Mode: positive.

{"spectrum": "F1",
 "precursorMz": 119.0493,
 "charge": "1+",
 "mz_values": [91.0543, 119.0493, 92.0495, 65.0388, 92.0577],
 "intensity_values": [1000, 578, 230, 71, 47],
 "ann": ["C7H7+", "C8H7O+ precursor", "", "C5H5+", ""]}
The ion is C8H7O+. Retention 122 s.
Chance of each structure for C8H8O2 [M+H-H2O]+: 30% Phenylacetic acid, O=C(O)Cc1ccccc1 | 70% something else

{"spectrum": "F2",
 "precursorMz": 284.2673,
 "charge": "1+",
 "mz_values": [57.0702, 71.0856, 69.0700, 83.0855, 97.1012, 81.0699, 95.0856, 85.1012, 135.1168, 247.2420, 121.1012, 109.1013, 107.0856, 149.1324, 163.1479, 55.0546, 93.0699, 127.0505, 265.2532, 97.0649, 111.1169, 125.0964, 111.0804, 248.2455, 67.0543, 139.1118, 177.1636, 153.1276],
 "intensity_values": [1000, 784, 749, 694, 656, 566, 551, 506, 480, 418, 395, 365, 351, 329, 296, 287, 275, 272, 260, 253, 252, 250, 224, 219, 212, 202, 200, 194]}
Mass differences fit 2 H2O to 248.2455. By mass alone: 83.0855 C6H11+, 81.0699 C6H9+, 71.0856 C5H11+, 69.0700 C5H9+, 67.0543 C5H7+, 57.0702 C4H9+, 55.0546 C4H7+. Retention 123 s.

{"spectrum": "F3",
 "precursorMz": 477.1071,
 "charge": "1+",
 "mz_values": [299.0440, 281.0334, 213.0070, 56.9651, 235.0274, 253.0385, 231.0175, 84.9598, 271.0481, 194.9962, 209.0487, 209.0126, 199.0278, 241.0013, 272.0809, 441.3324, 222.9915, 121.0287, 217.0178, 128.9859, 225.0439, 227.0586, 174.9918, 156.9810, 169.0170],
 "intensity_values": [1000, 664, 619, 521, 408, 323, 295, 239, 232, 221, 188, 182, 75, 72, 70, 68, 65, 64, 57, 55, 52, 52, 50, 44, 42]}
Reads as metal adduct ion. Retention 123 s.

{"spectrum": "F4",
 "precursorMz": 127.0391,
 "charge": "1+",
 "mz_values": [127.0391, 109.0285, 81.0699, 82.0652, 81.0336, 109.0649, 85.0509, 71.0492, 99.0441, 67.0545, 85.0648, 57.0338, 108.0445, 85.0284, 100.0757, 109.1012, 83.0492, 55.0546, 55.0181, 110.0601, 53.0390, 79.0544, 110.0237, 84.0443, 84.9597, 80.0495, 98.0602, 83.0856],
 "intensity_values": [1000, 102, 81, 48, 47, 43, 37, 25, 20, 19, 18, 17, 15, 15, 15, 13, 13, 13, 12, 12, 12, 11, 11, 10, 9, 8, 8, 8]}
The ion is C6H7O3+. Retention 125 s.

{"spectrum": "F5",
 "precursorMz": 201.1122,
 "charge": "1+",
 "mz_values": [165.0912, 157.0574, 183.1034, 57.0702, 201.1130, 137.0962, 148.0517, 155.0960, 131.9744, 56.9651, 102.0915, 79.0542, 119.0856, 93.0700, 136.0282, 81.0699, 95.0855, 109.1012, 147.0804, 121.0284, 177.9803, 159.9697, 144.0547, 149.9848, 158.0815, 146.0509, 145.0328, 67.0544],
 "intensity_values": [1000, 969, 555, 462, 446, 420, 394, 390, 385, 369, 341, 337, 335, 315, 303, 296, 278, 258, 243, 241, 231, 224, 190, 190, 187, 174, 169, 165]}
Likely formula C10H16O4 ([M+H]+, ion C10H17O4+). Retention 125 s.

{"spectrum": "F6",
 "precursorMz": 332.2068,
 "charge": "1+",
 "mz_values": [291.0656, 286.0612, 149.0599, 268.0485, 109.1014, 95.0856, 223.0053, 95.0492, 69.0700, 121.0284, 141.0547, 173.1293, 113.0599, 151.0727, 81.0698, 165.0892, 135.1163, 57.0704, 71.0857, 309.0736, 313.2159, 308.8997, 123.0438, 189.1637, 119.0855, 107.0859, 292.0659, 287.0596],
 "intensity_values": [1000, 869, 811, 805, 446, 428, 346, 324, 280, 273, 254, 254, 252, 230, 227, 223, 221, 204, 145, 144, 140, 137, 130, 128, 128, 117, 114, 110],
 "ann": ["", "", "C9H9O2+", "", "C8H13+", "C7H11+", "", "C6H7O+", "C5H9+", "C7H5O2+", "C7H9O3+", "", "C6H9O2+", "", "C6H9+", "", "C10H15+", "C4H9+", "C5H11+", "", "", "", "C7H7O2+", "C14H21+", "C9H11+", "C8H11+", "", ""]}
Tentative composition C16H30NO6+. This scan alone may not settle the call. Retention 126 s.

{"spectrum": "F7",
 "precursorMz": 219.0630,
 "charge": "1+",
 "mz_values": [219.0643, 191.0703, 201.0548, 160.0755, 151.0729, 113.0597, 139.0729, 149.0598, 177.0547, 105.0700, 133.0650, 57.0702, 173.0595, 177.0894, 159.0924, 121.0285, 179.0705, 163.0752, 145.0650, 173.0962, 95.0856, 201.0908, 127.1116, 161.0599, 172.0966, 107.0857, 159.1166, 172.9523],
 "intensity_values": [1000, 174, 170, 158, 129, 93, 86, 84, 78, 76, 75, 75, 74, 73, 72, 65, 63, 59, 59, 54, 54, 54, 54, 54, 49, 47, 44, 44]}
Tentative composition C10H12NaO4+. This scan alone may not settle the call. Retention 126 s.

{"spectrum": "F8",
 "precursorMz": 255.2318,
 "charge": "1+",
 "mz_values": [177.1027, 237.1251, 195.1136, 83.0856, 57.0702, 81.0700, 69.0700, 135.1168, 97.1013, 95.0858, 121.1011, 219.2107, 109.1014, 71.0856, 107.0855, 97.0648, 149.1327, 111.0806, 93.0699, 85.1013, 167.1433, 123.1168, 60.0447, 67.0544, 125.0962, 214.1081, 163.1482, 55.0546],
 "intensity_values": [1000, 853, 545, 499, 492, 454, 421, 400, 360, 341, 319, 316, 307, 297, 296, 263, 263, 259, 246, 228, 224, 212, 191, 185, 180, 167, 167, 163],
 "ann": ["", "", "", "C6H11+", "C4H9+", "C6H9+", "C5H9+", "C10H15+", "C7H13+", "C7H11+", "", "C16H27+", "C8H13+", "C5H11+", "C8H11+", "C6H9O+", "", "C7H11O+", "C7H9+", "C6H13+", "C11H19O+", "C9H15+", "", "C5H7+", "C8H13O+", "", "", "C4H7+"]}
The ion is C16H31O2+. Retention 126 s.

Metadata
Species: Alternaria
MS platform: Q Exactive
Time: 3 weeks
Extract: ethyl acetate
Material: fungal culture extract
Method: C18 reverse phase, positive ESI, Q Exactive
Study: Chemical and Genetic Fungal Diversity
